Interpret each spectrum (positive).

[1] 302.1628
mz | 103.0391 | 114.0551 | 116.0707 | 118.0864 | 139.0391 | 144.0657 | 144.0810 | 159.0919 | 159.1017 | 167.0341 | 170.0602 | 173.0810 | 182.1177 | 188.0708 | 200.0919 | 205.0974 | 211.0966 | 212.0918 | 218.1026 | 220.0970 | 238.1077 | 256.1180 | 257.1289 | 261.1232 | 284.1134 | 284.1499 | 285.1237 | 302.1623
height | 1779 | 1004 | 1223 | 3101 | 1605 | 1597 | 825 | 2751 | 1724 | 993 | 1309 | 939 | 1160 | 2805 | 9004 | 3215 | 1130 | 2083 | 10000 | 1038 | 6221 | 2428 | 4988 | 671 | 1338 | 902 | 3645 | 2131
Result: Low-mass fragments fit 159.0919 C10H11N2+, 144.0810 C10H10N+, 118.0864 C5H12NO2+, 116.0707 C5H10NO2+, 114.0551 C5H8NO2+. Eluted at 143 s.

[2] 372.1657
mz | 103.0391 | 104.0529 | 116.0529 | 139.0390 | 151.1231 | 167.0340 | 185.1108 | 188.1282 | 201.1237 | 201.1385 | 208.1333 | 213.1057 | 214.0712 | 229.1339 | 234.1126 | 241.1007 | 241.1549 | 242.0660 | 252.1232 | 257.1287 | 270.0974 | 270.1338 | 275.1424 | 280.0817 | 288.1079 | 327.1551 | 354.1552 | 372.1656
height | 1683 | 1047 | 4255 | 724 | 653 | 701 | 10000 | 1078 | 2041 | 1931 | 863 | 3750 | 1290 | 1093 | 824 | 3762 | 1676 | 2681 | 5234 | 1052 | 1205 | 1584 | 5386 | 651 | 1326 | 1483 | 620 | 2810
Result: The ion is C17H26NO8+. A better scan would help confirm this. Some main peaks are unassigned, so the spectrum may be mixed. Eluted at 155 s.

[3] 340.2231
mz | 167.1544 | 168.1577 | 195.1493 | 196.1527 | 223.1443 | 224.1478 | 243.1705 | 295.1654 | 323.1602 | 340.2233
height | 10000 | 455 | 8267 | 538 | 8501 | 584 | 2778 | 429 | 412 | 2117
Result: Ion formula probably C17H30N3O4+. Eluted at 133 s.
Peak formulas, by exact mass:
- 340.2233 = C17H30N3O4+ precursor
- 295.1654 = C15H23N2O4+ (C2H7N lost)
- 243.1705 = C12H23N2O3+ (C5H7NO lost)
- 223.1443 = C12H19N2O2+
- 195.1493 = C11H19N2O+
- 167.1544 = C10H19N2+

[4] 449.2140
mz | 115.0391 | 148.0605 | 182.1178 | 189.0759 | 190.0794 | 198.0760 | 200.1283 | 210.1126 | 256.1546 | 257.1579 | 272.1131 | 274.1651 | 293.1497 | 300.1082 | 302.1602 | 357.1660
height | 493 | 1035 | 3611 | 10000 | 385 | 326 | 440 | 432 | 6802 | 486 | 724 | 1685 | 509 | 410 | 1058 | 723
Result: Ion formula probably C19H33N2O10+. Eluted at 152 s.
Peak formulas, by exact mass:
- 357.1660 = C16H25N2O7+ (C3H8O3 lost)
- 302.1602 = C14H24NO6+
- 300.1082 = C13H18NO7+
- 274.1651 = C13H24NO5+
- 272.1131 = C12H18NO6+
- 256.1546 = C13H22NO4+
- 210.1126 = C11H16NO3+
- 200.1283 = C10H18NO3+
- 189.0759 = C8H13O5+
- 182.1178 = C10H16NO2+
- 148.0605 = C5H10NO4+
- 115.0391 = C5H7O3+

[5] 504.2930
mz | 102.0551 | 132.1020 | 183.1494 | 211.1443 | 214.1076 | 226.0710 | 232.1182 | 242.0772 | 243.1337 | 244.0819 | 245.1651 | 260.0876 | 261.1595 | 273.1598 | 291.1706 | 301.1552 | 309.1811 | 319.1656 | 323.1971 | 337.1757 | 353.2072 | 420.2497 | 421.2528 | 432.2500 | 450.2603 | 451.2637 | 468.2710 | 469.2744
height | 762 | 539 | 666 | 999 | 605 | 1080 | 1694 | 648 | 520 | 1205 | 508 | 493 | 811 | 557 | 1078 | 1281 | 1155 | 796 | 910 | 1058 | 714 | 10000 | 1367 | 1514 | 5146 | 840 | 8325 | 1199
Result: Neutral losses: 2 H2O to 468.2710, 3 H2O to 450.2603. Low-mass fragments fit 132.1020 C6H14NO2+, 102.0551 C4H8NO2+. Eluted at 157 s.

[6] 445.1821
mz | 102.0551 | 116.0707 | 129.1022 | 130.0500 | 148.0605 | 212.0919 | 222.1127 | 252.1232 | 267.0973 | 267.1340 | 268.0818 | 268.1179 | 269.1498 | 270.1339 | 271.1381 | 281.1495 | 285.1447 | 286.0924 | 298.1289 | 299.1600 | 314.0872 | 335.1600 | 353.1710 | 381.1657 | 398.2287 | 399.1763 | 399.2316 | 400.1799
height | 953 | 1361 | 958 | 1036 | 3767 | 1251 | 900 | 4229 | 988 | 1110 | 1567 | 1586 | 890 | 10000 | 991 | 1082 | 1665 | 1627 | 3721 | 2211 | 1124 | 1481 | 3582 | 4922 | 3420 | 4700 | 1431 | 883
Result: C19H29N2O10+; most likely C19H28N2O10 as [M+H]+. No structure assigned. Class: Carboxylic acids and derivatives. Eluted at 154 s.
Peak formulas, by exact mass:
- 399.1763 = C18H27N2O8+ (CH2O2 lost)
- 381.1657 = C18H25N2O7+ (CH2O2 + H2O lost)
- 353.1710 = C17H25N2O6+ (C2H4O4 lost)
- 335.1600 = C17H23N2O5+
- 314.0872 = C13H16NO8+
- 299.1600 = C14H23N2O5+
- 298.1289 = C14H20NO6+
- 286.0924 = C12H16NO7+
- 285.1447 = C13H21N2O5+
- 281.1495 = C14H21N2O4+
- 270.1339 = C13H20NO5+
- 269.1498 = C13H21N2O4+
- 268.1179 = C13H18NO5+
- 268.0818 = C12H14NO6+
- 267.1340 = C13H19N2O4+
- 267.0973 = C12H15N2O5+
- 252.1232 = C13H18NO4+
- 222.1127 = C12H16NO3+
- 212.0919 = C10H14NO4+
- 148.0605 = C5H10NO4+
- 130.0500 = C5H8NO3+
- 129.1022 = C6H13N2O+
- 116.0707 = C5H10NO2+
- 102.0551 = C4H8NO2+

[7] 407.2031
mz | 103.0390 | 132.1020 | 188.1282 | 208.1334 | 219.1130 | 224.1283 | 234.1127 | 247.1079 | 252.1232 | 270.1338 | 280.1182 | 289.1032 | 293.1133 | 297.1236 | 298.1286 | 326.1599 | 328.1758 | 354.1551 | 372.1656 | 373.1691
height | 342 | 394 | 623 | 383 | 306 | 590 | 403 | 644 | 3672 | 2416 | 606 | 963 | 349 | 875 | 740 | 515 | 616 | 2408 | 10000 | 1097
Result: Ion formula probably C17H31N2O9+. This ion alone may not settle the call. Eluted at 157 s.
Peak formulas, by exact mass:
- 372.1656 = C17H26NO8+ (H2O + NH3 lost)
- 354.1551 = C17H24NO7+ (2 H2O + NH3 lost)
- 328.1758 = C16H26NO6+ (CH5NO3 lost)
- 326.1599 = C16H24NO6+ (CH7NO3 lost)
- 298.1286 = C14H20NO6+
- 289.1032 = C11H17N2O7+
- 280.1182 = C14H18NO5+
- 270.1338 = C13H20NO5+
- 224.1283 = C12H18NO3+
- 188.1282 = C9H18NO3+

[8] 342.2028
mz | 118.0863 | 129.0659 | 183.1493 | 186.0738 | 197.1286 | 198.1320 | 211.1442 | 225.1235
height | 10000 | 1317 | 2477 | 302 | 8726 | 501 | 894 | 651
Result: Ion formula probably C16H28N3O5+. Eluted at 160 s.
Peak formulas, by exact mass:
- 225.1235 = C11H17N2O3+
- 211.1442 = C11H19N2O2+
- 197.1286 = C10H17N2O2+
- 183.1493 = C10H19N2O+
- 129.0659 = C5H9N2O2+
- 118.0863 = C5H12NO2+

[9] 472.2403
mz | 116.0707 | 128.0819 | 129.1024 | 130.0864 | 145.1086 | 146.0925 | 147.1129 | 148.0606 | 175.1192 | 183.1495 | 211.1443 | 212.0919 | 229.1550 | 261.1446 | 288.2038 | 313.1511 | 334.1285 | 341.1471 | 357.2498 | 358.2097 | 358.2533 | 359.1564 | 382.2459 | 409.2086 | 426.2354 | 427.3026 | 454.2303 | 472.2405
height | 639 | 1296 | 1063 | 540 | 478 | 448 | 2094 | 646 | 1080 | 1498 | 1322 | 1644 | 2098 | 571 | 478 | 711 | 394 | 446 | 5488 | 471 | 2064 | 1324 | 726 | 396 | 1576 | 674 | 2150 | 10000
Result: C20H34N5O8+; most likely C20H33N5O8 as [M+H]+. No structure assigned. Eluted at 142 s.
Peak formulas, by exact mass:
- 472.2405 = C20H34N5O8+ precursor
- 454.2303 = C20H32N5O7+ (H2O lost)
- 426.2354 = C19H32N5O6+ (CH2O2 lost)
- 409.2086 = C19H29N4O6+ (CH5NO2 lost)
- 382.2459 = C18H32N5O4+ (C2H2O4 lost)
- 359.1564 = C14H23N4O7+
- 358.2097 = C15H28N5O5+
- 357.2498 = C17H33N4O4+
- 334.1285 = C17H20NO6+
- 313.1511 = C13H21N4O5+
- 288.2038 = C12H26N5O3+
- 261.1446 = C11H21N2O5+
- 229.1550 = C11H21N2O3+
- 212.0919 = C10H14NO4+
- 211.1443 = C11H19N2O2+
- 183.1495 = C10H19N2O+
- 175.1192 = C6H15N4O2+
- 148.0606 = C5H10NO4+
- 147.1129 = C6H15N2O2+
- 146.0925 = C5H12N3O2+
- 145.1086 = C5H13N4O+
- 130.0864 = C6H12NO2+
- 129.1024 = C6H13N2O+
- 128.0819 = C5H10N3O+
- 116.0707 = C5H10NO2+

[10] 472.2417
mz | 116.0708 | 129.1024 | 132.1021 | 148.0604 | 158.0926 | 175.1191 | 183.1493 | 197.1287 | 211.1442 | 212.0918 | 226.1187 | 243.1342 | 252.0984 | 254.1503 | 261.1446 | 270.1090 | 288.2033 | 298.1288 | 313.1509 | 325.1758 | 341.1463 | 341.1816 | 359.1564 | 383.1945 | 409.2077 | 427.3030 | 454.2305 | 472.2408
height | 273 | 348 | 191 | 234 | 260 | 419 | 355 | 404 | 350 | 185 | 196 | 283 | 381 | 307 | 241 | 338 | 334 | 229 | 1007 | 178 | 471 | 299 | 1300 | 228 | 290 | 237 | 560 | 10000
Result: Ion formula probably C20H34N5O8+. A better scan would help confirm this. Eluted at 150 s.
Peak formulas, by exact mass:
- 472.2408 = C20H34N5O8+ precursor
- 454.2305 = C20H32N5O7+ (H2O lost)
- 409.2077 = C19H29N4O6+ (CH5NO2 lost)
- 359.1564 = C14H23N4O7+
- 341.1816 = C15H25N4O5+
- 341.1463 = C14H21N4O6+
- 325.1758 = C16H25N2O5+
- 313.1509 = C13H21N4O5+
- 298.1288 = C14H20NO6+
- 288.2033 = C12H26N5O3+
- 270.1090 = C11H16N3O5+
- 261.1446 = C11H21N2O5+
- 254.1503 = C12H20N3O3+
- 252.0984 = C11H14N3O4+
- 243.1342 = C11H19N2O4+
- 226.1187 = C10H16N3O3+
- 212.0918 = C10H14NO4+
- 211.1442 = C11H19N2O2+
- 197.1287 = C10H17N2O2+
- 183.1493 = C10H19N2O+
- 175.1191 = C6H15N4O2+
- 158.0926 = C6H12N3O2+
- 148.0604 = C5H10NO4+
- 132.1021 = C6H14NO2+
- 129.1024 = C6H13N2O+
- 116.0708 = C5H10NO2+

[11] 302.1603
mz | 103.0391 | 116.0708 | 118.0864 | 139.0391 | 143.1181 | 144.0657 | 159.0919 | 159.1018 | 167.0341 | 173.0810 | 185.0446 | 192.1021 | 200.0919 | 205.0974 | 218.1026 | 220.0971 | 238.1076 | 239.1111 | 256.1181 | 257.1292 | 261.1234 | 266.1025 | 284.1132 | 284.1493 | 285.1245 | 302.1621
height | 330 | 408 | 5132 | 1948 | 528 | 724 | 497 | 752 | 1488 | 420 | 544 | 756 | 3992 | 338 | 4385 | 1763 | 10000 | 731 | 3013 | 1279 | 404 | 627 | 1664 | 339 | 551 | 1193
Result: Ion formula probably C14H24NO6+. A better scan would help confirm this. Eluted at 140 s.
Peak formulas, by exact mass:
- 302.1621 = C14H24NO6+ precursor
- 256.1181 = C12H18NO5+ (C2H6O lost)
- 238.1076 = C12H16NO4+ (C2H8O2 lost)
- 220.0971 = C12H14NO3+ (C2H10O3 lost)
- 218.1026 = C9H16NO5+ (C5H8O lost)
- 200.0919 = C9H14NO4+
- 192.1021 = C11H14NO2+
- 185.0446 = C8H9O5+
- 173.0810 = C8H13O4+
- 159.1018 = C8H15O3+
- 144.0657 = C6H10NO3+
- 139.0391 = C7H7O3+
- 118.0864 = C5H12NO2+
- 116.0708 = C5H10NO2+

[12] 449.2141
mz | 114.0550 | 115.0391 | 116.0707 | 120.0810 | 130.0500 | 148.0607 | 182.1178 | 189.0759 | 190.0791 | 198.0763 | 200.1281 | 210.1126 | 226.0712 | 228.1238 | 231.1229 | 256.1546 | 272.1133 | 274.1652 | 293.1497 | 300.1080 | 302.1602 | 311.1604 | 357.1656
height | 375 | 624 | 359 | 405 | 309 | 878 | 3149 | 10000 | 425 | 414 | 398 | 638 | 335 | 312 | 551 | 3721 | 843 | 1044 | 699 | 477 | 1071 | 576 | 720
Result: Ion formula probably C19H33N2O10+. A better scan would help confirm this. Eluted at 158 s.
Peak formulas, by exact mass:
- 357.1656 = C16H25N2O7+ (C3H8O3 lost)
- 311.1604 = C15H23N2O5+
- 302.1602 = C14H24NO6+
- 300.1080 = C13H18NO7+
- 274.1652 = C13H24NO5+
- 272.1133 = C12H18NO6+
- 256.1546 = C13H22NO4+
- 231.1229 = C11H19O5+
- 210.1126 = C11H16NO3+
- 198.0763 = C9H12NO4+
- 189.0759 = C8H13O5+
- 182.1178 = C10H16NO2+
- 148.0607 = C5H10NO4+
- 120.0810 = C8H10N+
- 115.0391 = C5H7O3+

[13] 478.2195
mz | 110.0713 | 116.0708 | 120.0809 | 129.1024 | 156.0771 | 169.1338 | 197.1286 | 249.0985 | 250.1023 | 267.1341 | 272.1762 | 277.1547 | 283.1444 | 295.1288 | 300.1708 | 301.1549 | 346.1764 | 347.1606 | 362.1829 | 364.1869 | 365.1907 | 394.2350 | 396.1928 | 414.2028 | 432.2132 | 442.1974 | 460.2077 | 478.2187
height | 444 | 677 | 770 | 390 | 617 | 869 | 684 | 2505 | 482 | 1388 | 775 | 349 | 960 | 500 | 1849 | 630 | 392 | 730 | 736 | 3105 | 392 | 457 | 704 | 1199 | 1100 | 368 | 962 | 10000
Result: C23H32N3O8+; most likely C23H31N3O8 as [M+H]+. No structure assigned. Eluted at 134 s.
Peak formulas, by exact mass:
- 478.2187 = C23H32N3O8+ precursor
- 460.2077 = C23H30N3O7+ (H2O lost)
- 442.1974 = C23H28N3O6+ (2 H2O lost)
- 432.2132 = C22H30N3O6+ (CH2O2 lost)
- 414.2028 = C22H28N3O5+ (CH2O2 + H2O lost)
- 396.1928 = C22H26N3O4+ (CH6O4 lost)
- 394.2350 = C20H32N3O5+ (C3O3 lost)
- 364.1869 = C18H26N3O5+
- 362.1829 = C19H26N2O5+•
- 347.1606 = C18H23N2O5+
- 346.1764 = C18H24N3O4+
- 301.1549 = C17H21N2O3+
- 300.1708 = C17H22N3O2+
- 295.1288 = C14H19N2O5+
- 283.1444 = C17H19N2O2+
- 277.1547 = C15H21N2O3+
- 272.1762 = C16H22N3O+
- 267.1341 = C13H19N2O4+
- 197.1286 = C10H17N2O2+
- 169.1338 = C9H17N2O+
- 156.0771 = C6H10N3O2+
- 129.1024 = C6H13N2O+
- 120.0809 = C8H10N+
- 116.0708 = C5H10NO2+
- 110.0713 = C5H8N3+

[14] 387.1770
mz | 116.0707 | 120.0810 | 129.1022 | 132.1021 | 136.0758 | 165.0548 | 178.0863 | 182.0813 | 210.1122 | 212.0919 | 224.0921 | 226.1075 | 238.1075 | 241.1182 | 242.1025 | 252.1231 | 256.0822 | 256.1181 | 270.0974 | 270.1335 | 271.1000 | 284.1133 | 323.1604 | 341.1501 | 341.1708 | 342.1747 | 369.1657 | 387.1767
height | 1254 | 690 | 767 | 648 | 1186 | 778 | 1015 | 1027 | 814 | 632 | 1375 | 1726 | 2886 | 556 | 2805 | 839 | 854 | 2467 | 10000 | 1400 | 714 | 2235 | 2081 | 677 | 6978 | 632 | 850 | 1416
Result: Ion formula probably C17H27N2O8+. Eluted at 150 s.
Peak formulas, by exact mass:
- 387.1767 = C17H27N2O8+ precursor
- 369.1657 = C17H25N2O7+ (H2O lost)
- 341.1708 = C16H25N2O6+ (CH2O2 lost)
- 323.1604 = C16H23N2O5+ (CH2O2 + H2O lost)
- 284.1133 = C13H18NO6+
- 270.1335 = C13H20NO5+
- 270.0974 = C12H16NO6+
- 256.1181 = C12H18NO5+
- 256.0822 = C11H14NO6+
- 252.1231 = C13H18NO4+
- 242.1025 = C11H16NO5+
- 241.1182 = C11H17N2O4+
- 238.1075 = C12H16NO4+
- 226.1075 = C11H16NO4+
- 224.0921 = C11H14NO4+
- 212.0919 = C10H14NO4+
- 210.1122 = C11H16NO3+
- 182.0813 = C9H12NO3+
- 178.0863 = C10H12NO2+
- 165.0548 = C9H9O3+
- 136.0758 = C8H10NO+
- 132.1021 = C6H14NO2+
- 129.1022 = C6H13N2O+
- 120.0810 = C8H10N+
- 116.0707 = C5H10NO2+

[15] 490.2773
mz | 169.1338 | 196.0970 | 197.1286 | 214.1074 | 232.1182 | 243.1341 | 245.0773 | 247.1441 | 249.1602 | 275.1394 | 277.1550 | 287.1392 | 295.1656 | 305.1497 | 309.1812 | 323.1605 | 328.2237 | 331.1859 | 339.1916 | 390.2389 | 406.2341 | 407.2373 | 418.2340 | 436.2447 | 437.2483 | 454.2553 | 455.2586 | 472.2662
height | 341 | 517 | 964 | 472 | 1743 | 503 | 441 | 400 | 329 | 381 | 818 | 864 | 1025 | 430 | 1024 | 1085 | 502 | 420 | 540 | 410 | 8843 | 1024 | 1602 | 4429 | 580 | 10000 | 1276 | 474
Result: Ion formula probably C22H40N3O9+. A better scan would help confirm this. Eluted at 130 s.
Peak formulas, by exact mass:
- 472.2662 = C22H38N3O8+ (H2O lost)
- 454.2553 = C22H36N3O7+ (2 H2O lost)
- 436.2447 = C22H34N3O6+ (3 H2O lost)
- 418.2340 = C22H32N3O5+ (H8O4 lost)
- 406.2341 = C21H32N3O5+ (CH8O4 lost)
- 390.2389 = C21H32N3O4+
- 339.1916 = C17H27N2O5+
- 331.1859 = C15H27N2O6+
- 328.2237 = C16H30N3O4+
- 309.1812 = C16H25N2O4+
- 295.1656 = C15H23N2O4+
- 245.0773 = C9H13N2O6+
- 243.1341 = C11H19N2O4+
- 232.1182 = C10H18NO5+
- 214.1074 = C10H16NO4+
- 197.1286 = C10H17N2O2+
- 196.0970 = C10H14NO3+

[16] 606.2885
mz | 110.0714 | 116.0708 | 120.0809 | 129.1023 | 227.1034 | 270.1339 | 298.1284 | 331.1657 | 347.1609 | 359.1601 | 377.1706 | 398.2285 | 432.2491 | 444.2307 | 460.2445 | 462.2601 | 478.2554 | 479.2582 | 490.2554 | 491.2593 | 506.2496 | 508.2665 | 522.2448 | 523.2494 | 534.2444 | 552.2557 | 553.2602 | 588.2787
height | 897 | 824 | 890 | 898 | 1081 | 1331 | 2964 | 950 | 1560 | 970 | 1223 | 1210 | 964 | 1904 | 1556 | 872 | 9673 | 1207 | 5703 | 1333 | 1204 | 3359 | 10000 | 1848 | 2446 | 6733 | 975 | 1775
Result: Ranked ion formulas (unconfirmed): C27H40N7O9+, score 0.09. Neutral losses: H2O to 588.2787, 3 H2O to 552.2557. Low-mass fragments fit 129.1023 C6H13N2O+, 120.0809 C8H10N+, 116.0708 C5H10NO2+, 110.0714 C5H8N3+. Eluted at 142 s.

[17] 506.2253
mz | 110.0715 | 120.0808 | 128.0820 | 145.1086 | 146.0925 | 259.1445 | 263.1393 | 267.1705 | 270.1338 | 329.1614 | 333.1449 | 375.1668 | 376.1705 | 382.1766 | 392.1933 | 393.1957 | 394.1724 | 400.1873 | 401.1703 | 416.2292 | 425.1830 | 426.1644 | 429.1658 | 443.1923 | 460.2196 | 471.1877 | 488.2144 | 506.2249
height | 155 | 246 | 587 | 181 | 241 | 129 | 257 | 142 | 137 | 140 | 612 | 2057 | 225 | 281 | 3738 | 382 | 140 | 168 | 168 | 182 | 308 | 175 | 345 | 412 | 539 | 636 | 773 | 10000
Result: Ion formula probably C23H32N5O8+. A better scan would help confirm this. Eluted at 134 s.
Peak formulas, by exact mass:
- 506.2249 = C23H32N5O8+ precursor
- 488.2144 = C23H30N5O7+ (H2O lost)
- 471.1877 = C23H27N4O7+ (H2O + NH3 lost)
- 460.2196 = C22H30N5O6+ (CH2O2 lost)
- 443.1923 = C22H27N4O6+ (CH5NO2 lost)
- 429.1658 = C22H25N2O7+ (CH7N3O lost)
- 425.1830 = C22H25N4O5+ (CH7NO3 lost)
- 416.2292 = C21H30N5O4+ (C2H2O4 lost)
- 401.1703 = C21H25N2O6+
- 400.1873 = C21H26N3O5+
- 392.1933 = C18H26N5O5+
- 382.1766 = C21H24N3O4+
- 375.1668 = C18H23N4O5+
- 333.1449 = C17H21N2O5+
- 263.1393 = C14H19N2O3+
- 146.0925 = C5H12N3O2+
- 145.1086 = C5H13N4O+
- 128.0820 = C5H10N3O+
- 120.0808 = C8H10N+
- 110.0715 = C5H8N3+

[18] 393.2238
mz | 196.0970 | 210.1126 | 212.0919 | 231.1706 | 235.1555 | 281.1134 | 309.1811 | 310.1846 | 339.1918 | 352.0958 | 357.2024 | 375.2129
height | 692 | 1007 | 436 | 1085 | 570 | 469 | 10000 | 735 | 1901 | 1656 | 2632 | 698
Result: Ion formula probably C17H33N2O8+. Eluted at 149 s.
Peak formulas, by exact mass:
- 375.2129 = C17H31N2O7+ (H2O lost)
- 357.2024 = C17H29N2O6+ (2 H2O lost)
- 339.1918 = C17H27N2O5+ (3 H2O lost)
- 309.1811 = C16H25N2O4+ (CH8O4 lost)
- 231.1706 = C11H23N2O3+
- 212.0919 = C10H14NO4+
- 210.1126 = C11H16NO3+
- 196.0970 = C10H14NO3+

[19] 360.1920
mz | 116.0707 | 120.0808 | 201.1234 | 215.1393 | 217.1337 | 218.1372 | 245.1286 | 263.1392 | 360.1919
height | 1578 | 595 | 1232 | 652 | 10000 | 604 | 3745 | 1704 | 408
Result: Likely Pro-Phe-Pro, O=C(NC(Cc1ccccc1)C(=O)N1CCCC1C(=O)O)C1CCCN1 or a close isomer (C19H25N3O4, [M+H]+). Class: Polypeptides. Eluted at 156 s.
Peak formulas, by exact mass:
- 360.1919 = C19H26N3O4+ precursor
- 263.1392 = C14H19N2O3+ (C5H7NO lost)
- 245.1286 = C14H17N2O2+
- 217.1337 = C13H17N2O+
- 215.1393 = C10H19N2O3+
- 201.1234 = C9H17N2O3+
- 120.0808 = C8H10N+
- 116.0707 = C5H10NO2+
Chance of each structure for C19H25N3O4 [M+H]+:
- Pro-Phe-Pro, O=C(NC(Cc1ccccc1)C(=O)N1CCCC1C(=O)O)C1CCCN1: 0.73
- Phe-Pro-Pro, NC(Cc1ccccc1)C(=O)N1CCCC1C(=O)N1CCCC1C(=O)O: 0.08
- not listed: 0.19

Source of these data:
Organism: Streptomyces sp. OK210
Mass spectrometer: Q Exactive
Study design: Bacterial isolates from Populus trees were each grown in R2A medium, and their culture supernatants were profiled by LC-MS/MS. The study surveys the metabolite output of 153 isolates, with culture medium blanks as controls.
Material: culture supernatant
Strain: Streptomyces sp. OK210
Medium: R2A
Extract: methanol-water (1:1)
Method: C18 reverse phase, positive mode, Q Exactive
Dataset: Populus trees 153 microbial isolates
